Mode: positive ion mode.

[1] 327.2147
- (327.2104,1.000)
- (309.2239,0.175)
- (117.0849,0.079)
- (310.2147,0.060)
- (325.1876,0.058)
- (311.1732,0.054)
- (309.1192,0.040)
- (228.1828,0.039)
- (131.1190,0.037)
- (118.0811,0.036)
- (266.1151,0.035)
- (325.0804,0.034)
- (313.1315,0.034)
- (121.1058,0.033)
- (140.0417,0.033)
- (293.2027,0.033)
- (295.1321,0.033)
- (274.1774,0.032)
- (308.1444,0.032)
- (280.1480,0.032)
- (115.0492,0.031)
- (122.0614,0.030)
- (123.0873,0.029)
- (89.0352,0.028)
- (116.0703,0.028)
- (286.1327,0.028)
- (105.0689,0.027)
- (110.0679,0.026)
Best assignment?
Fragments with one fitting formula: 131.1190 C6H15N2O+, 116.0703 C5H10NO2+. No formula scored well. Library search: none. tR 656 s.

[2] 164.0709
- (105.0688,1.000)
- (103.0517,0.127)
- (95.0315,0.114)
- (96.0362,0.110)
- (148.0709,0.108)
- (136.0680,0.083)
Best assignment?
Tentative composition C9H10NO2+. tR 689 s.
Peak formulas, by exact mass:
  105.0688: C8H9+ loss of CHNO2

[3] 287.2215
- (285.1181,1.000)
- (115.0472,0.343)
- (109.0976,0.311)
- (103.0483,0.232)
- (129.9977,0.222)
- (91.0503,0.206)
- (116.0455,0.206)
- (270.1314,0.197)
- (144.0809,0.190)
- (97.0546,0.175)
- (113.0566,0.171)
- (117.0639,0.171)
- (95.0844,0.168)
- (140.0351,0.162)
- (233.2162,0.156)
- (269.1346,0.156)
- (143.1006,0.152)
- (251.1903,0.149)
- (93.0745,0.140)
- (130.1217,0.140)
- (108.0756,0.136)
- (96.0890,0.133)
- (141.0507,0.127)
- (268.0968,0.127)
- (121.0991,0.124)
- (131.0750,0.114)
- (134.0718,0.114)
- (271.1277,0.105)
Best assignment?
No formula scored well. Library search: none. tR 663 s.

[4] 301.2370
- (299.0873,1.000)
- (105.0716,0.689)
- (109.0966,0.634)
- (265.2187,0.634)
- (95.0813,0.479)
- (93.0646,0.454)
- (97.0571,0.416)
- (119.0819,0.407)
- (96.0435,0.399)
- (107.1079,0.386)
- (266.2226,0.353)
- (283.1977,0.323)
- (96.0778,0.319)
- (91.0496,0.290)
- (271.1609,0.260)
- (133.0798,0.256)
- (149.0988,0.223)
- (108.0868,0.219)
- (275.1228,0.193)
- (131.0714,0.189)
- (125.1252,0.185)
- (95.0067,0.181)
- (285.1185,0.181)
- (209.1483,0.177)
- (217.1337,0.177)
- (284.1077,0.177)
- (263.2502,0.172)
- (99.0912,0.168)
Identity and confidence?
Fragments with one fitting formula: 99.0912 C5H11N2+. No formula scored well. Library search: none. tR 719 s.

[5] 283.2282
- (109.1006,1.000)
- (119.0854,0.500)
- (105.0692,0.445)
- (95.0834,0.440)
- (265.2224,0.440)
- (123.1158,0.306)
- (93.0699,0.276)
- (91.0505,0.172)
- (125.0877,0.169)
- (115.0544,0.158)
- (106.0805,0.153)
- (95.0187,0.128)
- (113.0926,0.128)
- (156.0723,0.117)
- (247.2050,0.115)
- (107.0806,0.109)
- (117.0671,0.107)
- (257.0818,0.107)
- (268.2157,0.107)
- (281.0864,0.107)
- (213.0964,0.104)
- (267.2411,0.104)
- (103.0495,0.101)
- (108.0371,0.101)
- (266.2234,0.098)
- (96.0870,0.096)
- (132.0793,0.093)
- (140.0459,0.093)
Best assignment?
Tentative composition C17H31O3+. tR 726 s.
Peak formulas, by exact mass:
  247.2050: C17H27O+ loss of 2 H2O
  123.1158: C9H15+
  119.0854: C9H11+
  115.0544: C9H7+
  109.1006: C8H13+
  105.0692: C8H9+
  95.0834: C7H11+
  93.0699: C7H9+

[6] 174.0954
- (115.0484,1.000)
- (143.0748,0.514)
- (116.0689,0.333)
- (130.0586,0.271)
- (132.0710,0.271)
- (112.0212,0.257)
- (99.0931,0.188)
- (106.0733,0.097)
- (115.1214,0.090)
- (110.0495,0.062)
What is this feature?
Fragments with one fitting formula: 115.0484 C4H7N2O2+, 99.0931 C5H11N2+. No formula scored well. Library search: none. tR 733 s.

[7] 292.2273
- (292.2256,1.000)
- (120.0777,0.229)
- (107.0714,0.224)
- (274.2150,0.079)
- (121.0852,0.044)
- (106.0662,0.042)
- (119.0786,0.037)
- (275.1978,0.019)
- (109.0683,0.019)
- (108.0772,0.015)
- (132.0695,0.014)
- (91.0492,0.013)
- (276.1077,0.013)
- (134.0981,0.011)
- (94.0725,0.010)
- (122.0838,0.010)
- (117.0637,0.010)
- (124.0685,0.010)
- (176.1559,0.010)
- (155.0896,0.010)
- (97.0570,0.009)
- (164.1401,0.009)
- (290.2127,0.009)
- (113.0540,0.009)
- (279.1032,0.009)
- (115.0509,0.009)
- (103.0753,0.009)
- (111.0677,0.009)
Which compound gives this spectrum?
Composition C18H30NO2+; not identified further. This scan alone may not settle the call. tR 694 s.
Peak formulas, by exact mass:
  292.2256: C18H30NO2+ precursor
  275.1978: C18H27O2+ loss of NH3
  274.2150: C18H28NO+ loss of H2O
  106.0662: C7H8N+

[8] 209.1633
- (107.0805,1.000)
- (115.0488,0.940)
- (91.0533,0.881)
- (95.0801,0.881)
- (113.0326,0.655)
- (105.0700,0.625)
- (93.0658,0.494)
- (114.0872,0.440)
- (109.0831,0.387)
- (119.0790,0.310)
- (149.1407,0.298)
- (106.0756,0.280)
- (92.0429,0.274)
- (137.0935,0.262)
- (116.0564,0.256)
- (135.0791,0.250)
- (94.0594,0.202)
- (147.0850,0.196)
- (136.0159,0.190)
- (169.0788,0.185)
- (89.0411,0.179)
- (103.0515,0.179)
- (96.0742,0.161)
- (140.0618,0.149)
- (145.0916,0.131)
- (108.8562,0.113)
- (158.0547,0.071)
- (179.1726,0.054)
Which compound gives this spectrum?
Neutral losses: C2H4O2 to 149.1407. Fragments with one fitting formula: 149.1407 C5H17N4O+. No formula scored well. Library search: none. tR 694 s.

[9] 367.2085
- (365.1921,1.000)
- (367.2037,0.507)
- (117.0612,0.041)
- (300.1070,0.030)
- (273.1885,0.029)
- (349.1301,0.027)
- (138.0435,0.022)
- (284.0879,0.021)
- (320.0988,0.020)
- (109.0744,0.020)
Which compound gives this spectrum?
Tentative composition C18H32NaO6+. tR 737 s.

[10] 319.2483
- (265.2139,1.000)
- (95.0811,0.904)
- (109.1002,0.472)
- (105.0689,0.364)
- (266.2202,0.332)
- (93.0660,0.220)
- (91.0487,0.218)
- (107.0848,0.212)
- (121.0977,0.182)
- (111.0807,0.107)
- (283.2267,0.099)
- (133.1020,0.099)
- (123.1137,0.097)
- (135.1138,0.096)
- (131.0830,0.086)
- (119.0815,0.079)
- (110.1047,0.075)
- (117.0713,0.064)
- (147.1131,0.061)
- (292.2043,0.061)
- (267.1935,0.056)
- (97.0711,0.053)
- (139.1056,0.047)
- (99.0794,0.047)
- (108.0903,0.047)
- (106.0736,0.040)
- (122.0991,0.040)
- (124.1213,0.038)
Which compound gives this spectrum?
Tentative composition C17H35O5+. tR 712 s.
Peak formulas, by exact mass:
  283.2267: C17H31O3+ loss of 2 H2O
  267.1935: C16H27O3+ loss of CH8O2
  265.2139: C17H29O2+ loss of 3 H2O
  133.1020: C10H13+
  131.0830: C10H11+
  111.0807: C7H11O+
  109.1002: C8H13+
  107.0848: C8H11+
  105.0689: C8H9+
  99.0794: C6H11O+

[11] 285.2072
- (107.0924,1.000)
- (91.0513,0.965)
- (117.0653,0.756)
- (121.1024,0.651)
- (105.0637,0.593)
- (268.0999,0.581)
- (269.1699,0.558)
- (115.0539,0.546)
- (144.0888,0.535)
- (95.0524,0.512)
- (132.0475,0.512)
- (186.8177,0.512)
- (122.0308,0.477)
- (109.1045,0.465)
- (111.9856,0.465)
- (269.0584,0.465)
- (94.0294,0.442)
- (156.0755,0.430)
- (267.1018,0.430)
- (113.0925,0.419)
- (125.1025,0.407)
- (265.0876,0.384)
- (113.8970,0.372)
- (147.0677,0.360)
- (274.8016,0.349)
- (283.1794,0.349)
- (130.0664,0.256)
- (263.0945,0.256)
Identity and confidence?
Fragments with one fitting formula: 121.1024 C9H13+. No formula scored well. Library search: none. tR 692 s.

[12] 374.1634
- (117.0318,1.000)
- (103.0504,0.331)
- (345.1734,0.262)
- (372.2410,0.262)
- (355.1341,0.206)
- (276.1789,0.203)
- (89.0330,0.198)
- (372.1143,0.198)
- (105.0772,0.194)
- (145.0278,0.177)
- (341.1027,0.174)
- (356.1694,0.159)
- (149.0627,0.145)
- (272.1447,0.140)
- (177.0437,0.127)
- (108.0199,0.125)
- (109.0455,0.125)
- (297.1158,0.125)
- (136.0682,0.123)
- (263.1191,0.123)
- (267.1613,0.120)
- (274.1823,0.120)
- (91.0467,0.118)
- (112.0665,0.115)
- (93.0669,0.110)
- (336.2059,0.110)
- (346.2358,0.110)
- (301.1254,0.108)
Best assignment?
Tentative composition C20H24NO6+. This scan alone may not settle the call. Some main peaks are unassigned, so the spectrum may be mixed. tR 679 s.

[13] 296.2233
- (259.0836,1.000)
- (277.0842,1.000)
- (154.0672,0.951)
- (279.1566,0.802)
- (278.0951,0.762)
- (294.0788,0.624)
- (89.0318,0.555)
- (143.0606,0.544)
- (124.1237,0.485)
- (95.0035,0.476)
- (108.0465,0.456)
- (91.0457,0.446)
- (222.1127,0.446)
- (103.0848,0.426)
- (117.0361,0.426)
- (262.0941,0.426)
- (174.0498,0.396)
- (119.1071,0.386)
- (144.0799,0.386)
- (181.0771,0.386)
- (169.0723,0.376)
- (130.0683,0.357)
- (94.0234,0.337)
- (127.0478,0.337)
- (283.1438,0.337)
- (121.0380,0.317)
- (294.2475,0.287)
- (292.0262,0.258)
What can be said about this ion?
Fragments with one fitting formula: 119.1071 C6H15O2+. No formula scored well. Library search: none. tR 674 s.

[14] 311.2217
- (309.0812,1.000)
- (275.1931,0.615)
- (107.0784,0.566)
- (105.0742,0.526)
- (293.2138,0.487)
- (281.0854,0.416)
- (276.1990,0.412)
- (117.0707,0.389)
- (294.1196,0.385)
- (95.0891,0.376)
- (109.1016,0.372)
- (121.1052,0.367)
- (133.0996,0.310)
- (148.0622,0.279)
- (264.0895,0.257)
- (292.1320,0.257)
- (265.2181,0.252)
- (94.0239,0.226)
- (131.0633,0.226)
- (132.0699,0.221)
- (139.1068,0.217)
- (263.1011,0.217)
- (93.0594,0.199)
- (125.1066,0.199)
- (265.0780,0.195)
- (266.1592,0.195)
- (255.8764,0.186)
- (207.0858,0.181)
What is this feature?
Tentative composition C18H31O4+. Some main peaks are unassigned, so the spectrum may be mixed. tR 730 s.

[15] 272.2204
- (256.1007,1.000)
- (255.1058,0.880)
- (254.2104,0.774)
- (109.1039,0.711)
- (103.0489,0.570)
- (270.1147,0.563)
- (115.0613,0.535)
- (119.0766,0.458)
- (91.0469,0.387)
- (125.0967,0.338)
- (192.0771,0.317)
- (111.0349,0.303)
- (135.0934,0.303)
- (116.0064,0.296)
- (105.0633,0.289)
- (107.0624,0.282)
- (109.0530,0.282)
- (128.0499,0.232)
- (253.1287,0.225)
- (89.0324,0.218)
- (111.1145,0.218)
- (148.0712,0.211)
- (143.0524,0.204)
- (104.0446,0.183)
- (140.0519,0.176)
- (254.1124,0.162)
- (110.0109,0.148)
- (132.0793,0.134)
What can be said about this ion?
Neutral losses: H2O to 254.2104. Fragments with one fitting formula: 111.1145 C8H15+. No formula scored well. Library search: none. tR 615 s.

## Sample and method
Species: Bacteria (unidentified marine isolate)
MS platform: micrOTOF-Q II
Study design: Marine bacteria isolates were grown in A1 liquid medium and extracted with ethyl acetate for molecular networking. Isolates are annotated with insecticidal and cytotoxic activity and origin.
Method: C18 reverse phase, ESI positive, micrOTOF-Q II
Insecticidal activity class: C
Material: bacterial culture extract
Extract: ethyl acetate
Medium: A1 liquid medium
Study: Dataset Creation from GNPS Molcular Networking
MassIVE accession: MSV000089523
